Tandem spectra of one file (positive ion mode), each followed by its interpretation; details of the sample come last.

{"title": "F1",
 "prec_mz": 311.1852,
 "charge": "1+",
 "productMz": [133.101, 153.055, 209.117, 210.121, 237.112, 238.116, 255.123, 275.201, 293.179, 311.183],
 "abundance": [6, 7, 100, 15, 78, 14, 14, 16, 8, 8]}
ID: Likely formula C17H26O5 ([M+H]+, ion C17H27O5+). RT 4.6 min.
Annotated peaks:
133.101 C10H13+
153.055 C8H9O3+
209.117 C12H17O3+
237.112 C13H17O4+ loss of C4H10O
255.123 C13H19O5+ loss of C4H8
311.183 C17H27O5+ precursor

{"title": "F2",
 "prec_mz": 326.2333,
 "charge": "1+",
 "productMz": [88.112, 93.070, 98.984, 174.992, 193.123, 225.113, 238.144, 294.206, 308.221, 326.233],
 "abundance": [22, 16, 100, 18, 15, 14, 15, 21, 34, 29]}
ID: Likely formula C18H31NO4 ([M+H]+, ion C18H32NO4+). RT 4.6 min.
Annotated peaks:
88.112 C5H14N+
93.070 C7H9+
193.123 C12H17O2+
225.113 C12H17O4+
238.144 C13H20NO3+ loss of C5H12O
294.206 C17H28NO3+ loss of CH4O
308.221 C18H30NO3+ loss of H2O
326.233 C18H32NO4+ precursor

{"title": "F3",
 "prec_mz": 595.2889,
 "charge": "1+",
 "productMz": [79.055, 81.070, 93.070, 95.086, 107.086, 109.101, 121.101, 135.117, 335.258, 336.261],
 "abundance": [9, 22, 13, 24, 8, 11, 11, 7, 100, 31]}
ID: Likely the lipid LPI 18:3 (C27H47O12P, [M+H]+). RT 4.7 min.
Annotated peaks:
79.055 C6H7+
81.070 C6H9+
93.070 C7H9+
95.086 C7H11+
107.086 C8H11+
109.101 C8H13+
121.101 C9H13+
135.117 C10H15+
335.258 C21H35O3+

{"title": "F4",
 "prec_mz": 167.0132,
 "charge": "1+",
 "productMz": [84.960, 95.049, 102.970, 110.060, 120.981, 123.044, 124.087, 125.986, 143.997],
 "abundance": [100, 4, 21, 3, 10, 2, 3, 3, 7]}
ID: Likely inorganic or metal-containing ion. RT 4.9 min.

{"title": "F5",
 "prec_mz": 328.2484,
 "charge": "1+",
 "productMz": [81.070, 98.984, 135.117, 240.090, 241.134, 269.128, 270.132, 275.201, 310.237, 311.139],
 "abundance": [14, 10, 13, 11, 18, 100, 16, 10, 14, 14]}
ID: Ion formula probably C18H34NO4+. Much of the strong signal is not assigned to this ion. RT 4.8 min.

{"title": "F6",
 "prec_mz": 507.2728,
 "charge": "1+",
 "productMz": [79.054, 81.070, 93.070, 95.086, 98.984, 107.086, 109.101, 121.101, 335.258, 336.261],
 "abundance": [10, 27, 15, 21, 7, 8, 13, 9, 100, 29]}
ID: Likely the lipid LPG 18:3 (C24H43O9P, [M+H]+). RT 4.9 min.
Annotated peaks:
79.054 C6H7+
81.070 C6H9+
93.070 C7H9+
95.086 C7H11+
98.984 H4O4P+
107.086 C8H11+
109.101 C8H13+
121.101 C9H13+
335.258 C21H35O3+

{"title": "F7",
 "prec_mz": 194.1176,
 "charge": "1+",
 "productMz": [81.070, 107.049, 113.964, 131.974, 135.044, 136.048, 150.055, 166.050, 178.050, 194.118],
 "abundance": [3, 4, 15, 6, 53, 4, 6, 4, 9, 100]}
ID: Likely formula C11H15NO2 ([M+H]+, ion C11H16NO2+). RT 4.7 min.
Annotated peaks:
81.070 C6H9+
107.049 C7H7O+ loss of C4H9NO
135.044 C8H7O2+ loss of C3H9N
150.055 C8H8NO2+ loss of C3H8
194.118 C11H16NO2+ precursor

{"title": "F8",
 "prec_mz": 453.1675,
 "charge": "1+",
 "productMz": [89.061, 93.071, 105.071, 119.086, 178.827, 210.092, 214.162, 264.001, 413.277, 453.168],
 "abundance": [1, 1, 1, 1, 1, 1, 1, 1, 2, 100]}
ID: Ion formula probably C24H30KO6+. This scan alone may not settle the call. RT 4.8 min.

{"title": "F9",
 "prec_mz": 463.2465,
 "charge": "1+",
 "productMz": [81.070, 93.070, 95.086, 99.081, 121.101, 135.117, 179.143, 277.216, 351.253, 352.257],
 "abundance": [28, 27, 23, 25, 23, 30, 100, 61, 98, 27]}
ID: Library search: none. Formula: undetermined. Fragments with one fitting formula: 135.117 C10H15+, 121.101 C9H13+, 95.086 C7H11+, 93.070 C7H9+, 81.070 C6H9+. RT 4.6 min.

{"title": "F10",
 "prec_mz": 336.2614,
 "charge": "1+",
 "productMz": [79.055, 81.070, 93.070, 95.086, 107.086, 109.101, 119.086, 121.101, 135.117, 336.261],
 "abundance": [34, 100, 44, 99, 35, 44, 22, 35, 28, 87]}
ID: Ion formula probably C21H35O3+. The selected precursor is its M+1 isotope peak. RT 4.8 min.

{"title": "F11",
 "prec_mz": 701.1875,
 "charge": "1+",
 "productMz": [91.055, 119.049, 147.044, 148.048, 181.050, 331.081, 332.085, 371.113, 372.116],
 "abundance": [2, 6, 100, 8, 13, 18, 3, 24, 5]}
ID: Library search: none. Ranked ion formulas (unconfirmed): C29H37N2O16S+ 0.16. RT 4.7 min.

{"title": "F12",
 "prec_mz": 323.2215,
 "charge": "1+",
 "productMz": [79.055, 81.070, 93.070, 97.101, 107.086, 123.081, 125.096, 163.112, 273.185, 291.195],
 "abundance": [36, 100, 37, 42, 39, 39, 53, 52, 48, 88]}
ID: Tentatively the lipid FA 18:4;O2 methyl ester (C19H30O4, [M+H]+). RT 4.7 min.
Annotated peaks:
79.055 C6H7+
81.070 C6H9+
93.070 C7H9+
97.101 C7H13+
107.086 C8H11+
123.081 C8H11O+
125.096 C8H13O+
163.112 C11H15O+
273.185 C18H25O2+ loss of CH6O2
291.195 C18H27O3+ loss of CH4O

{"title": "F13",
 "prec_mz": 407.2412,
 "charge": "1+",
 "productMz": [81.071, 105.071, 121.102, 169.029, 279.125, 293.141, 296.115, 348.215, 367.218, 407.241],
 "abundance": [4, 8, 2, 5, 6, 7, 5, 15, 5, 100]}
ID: Ion formula probably C21H36NaO6+. This scan alone may not settle the call. RT 4.9 min.

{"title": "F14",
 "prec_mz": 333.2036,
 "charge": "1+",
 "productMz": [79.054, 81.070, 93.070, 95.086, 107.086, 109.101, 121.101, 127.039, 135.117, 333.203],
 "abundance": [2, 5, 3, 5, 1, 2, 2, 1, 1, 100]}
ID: Ion formula probably C18H30NaO4+. RT 4.9 min.
Annotated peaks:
79.054 C6H7+
81.070 C6H9+
93.070 C7H9+
95.086 C7H11+
107.086 C8H11+
109.101 C8H13+
121.101 C9H13+
127.039 C6H7O3+
135.117 C10H15+
333.203 C18H30NaO4+ precursor

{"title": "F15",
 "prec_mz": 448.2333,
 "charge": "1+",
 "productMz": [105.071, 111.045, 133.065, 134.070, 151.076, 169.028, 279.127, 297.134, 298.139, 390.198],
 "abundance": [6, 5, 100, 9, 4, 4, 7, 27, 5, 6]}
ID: Likely formula C24H30O7 ([M+NH4]+, ion C24H34NO7+). RT 4.6 min.
Annotated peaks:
111.045 C6H7O2+
133.065 C9H9O+
297.134 C15H21O6+

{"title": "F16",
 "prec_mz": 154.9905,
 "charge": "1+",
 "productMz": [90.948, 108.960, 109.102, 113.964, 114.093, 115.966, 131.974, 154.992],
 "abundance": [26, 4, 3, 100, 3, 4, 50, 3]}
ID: Likely inorganic or metal-containing ion. RT 4.8 min.

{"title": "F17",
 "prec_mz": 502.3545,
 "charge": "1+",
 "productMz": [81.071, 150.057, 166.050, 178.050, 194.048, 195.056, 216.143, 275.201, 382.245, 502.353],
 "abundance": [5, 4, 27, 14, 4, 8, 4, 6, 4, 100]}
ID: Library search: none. Formula: undetermined. Fragments with one fitting formula: 81.071 C6H9+. RT 4.7 min.

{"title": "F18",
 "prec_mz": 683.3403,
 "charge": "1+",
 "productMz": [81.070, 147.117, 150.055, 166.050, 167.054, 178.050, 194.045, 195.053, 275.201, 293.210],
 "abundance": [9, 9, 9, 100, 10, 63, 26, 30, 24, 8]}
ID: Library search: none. Formula: undetermined. Fragments with one fitting formula: 147.117 C11H15+, 81.070 C6H9+. RT 4.7 min.

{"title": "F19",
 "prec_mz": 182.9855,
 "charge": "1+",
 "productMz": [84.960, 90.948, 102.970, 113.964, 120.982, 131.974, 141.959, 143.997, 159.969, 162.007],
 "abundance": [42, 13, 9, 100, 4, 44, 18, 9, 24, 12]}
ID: Likely inorganic or metal-containing ion. RT 4.6 min.

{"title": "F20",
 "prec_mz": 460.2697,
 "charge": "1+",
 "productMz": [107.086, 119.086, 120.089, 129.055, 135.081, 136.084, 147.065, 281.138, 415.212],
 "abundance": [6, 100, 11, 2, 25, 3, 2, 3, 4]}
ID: Likely formula C26H34O6 ([M+NH4]+, ion C26H38NO6+). This scan alone may not settle the call. RT 4.8 min.
Annotated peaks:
107.086 C8H11+
119.086 C9H11+
135.081 C9H11O+
415.212 C24H31O6+ loss of C2H7N

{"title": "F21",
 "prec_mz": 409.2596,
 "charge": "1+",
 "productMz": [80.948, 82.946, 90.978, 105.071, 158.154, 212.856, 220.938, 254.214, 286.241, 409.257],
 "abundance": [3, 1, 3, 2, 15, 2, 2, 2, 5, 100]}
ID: Ion formula probably C23H37O6+. This scan alone may not settle the call. RT 4.6 min.

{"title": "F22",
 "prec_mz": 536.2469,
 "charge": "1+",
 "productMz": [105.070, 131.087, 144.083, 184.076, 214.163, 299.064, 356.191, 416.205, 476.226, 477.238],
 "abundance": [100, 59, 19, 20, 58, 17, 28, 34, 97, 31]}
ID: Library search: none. Formula: undetermined. Losses from the precursor: C2H4O2 to 476.226. Fragments with one fitting formula: 105.070 C8H9+. RT 4.7 min.

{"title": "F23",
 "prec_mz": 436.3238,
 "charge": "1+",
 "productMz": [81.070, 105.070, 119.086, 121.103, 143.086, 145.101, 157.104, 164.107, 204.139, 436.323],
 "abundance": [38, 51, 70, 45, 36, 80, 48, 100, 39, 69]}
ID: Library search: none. Formula: undetermined. Fragments with one fitting formula: 164.107 C10H14NO+, 145.101 C11H13+, 143.086 C11H11+, 119.086 C9H11+, 105.070 C8H9+, 81.070 C6H9+. RT 4.7 min.

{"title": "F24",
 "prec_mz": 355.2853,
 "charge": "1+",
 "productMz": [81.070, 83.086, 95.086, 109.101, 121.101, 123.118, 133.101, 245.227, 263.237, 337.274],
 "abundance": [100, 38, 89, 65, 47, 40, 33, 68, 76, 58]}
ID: Likely formula C21H38O4 ([M+H]+, ion C21H39O4+). RT 5.0 min.
Annotated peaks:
81.070 C6H9+
83.086 C6H11+
95.086 C7H11+
109.101 C8H13+
121.101 C9H13+
133.101 C10H13+
245.227 C18H29+
263.237 C18H31O+ loss of C3H8O3
337.274 C21H37O3+ loss of H2O

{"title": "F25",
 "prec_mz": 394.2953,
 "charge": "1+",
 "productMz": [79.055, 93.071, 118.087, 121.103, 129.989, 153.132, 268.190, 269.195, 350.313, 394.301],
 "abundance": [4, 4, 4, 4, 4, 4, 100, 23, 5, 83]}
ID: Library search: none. Ranked ion formulas (unconfirmed): C23H40NO4+ 0.40. RT 4.6 min.

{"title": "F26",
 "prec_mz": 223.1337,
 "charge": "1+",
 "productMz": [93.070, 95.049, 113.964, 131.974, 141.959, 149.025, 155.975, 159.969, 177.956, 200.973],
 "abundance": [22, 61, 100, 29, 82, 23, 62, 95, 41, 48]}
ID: Ion formula C13H19O3+; adduct and structure open. May be an in-source fragment. Much of the strong signal is not assigned to this ion. RT 4.6 min.

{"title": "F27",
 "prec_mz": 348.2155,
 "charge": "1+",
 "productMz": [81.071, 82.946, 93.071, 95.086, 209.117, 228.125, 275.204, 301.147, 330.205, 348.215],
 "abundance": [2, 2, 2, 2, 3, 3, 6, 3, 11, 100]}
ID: Ion formula probably C18H31NNaO4+. This scan alone may not settle the call. RT 4.7 min.

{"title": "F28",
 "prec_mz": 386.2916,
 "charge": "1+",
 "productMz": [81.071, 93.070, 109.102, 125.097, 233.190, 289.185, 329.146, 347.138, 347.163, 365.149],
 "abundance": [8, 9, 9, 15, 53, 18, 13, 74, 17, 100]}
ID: Ion formula probably C21H40NO5+. This scan alone may not settle the call. Much of the strong signal is not assigned to this ion. RT 5.0 min.

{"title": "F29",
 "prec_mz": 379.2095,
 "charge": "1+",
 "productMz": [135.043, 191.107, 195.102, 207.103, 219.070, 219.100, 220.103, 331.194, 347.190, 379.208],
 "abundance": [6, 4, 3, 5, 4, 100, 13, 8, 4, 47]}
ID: Ion formula probably C19H32NaO6+. This ion alone may not settle the call. RT 4.6 min.
Annotated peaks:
135.043 C8H7O2+
207.103 C12H15O3+
219.100 C11H16NaO3+
379.208 C19H32NaO6+ precursor

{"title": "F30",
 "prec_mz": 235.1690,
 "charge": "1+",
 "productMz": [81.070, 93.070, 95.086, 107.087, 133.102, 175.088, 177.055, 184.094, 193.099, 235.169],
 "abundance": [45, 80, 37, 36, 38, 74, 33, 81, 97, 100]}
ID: Likely formula C15H22O2 ([M+H]+, ion C15H23O2+). Much of the strong signal is not assigned to this ion. RT 4.8 min.

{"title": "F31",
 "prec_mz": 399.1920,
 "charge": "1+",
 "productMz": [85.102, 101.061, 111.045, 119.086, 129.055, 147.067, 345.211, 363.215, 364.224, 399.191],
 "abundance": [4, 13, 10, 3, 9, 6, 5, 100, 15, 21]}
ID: Likely formula C19H33ClO5 ([M+Na]+, ion C19H33ClNaO5+). RT 4.6 min.
Annotated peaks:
85.102 C6H13+
111.045 C6H7O2+
129.055 C6H9O3+
363.215 C19H32NaO5+ loss of HCl
399.191 C19H33ClNaO5+ precursor
Chance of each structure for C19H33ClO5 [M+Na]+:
O=C(O)CCCCCCC1C(O)CC(O)C1C(O)=CCCCCCCl, p=0.07
O=C(O)CCCCCCC1C(O)CC(O)C1C=CC(O)CCCCCl, p=0.04
other, p=0.89

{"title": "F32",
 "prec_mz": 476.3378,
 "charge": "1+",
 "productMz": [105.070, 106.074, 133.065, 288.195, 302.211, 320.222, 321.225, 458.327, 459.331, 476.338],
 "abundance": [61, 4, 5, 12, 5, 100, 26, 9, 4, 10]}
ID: Ion formula probably C28H46NO5+. This scan alone may not settle the call. RT 4.7 min.
Annotated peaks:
105.070 C8H9+
133.065 C9H9O+
288.195 C18H26NO2+
302.211 C19H28NO2+
320.222 C19H30NO3+
458.327 C28H44NO4+ loss of H2O
476.338 C28H46NO5+ precursor

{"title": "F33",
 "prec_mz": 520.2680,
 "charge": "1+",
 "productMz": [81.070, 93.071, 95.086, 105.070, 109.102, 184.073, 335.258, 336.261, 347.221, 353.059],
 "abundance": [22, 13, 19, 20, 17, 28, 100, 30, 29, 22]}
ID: Likely formula C24H42NO9P ([M+H]+, ion C24H43NO9P+). RT 4.8 min.
Annotated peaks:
81.070 C6H9+
93.071 C7H9+
95.086 C7H11+
105.070 C8H9+
184.073 C5H15NO4P+
335.258 C21H35O3+
347.221 C21H31O4+

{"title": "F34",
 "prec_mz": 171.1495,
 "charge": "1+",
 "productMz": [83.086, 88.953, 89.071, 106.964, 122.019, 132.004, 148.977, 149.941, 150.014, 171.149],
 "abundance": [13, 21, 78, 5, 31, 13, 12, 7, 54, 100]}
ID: Ion formula probably C9H19N2O+. This scan alone may not settle the call. RT 4.7 min.

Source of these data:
Organism or sample type: Zea mays
MS platform: Q-Exactive
Preparation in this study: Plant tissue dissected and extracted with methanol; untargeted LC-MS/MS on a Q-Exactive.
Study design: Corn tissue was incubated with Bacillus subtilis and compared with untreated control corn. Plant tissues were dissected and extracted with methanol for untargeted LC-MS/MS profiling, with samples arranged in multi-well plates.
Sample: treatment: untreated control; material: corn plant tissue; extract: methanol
Title: Corn-Bacillus Interaction V
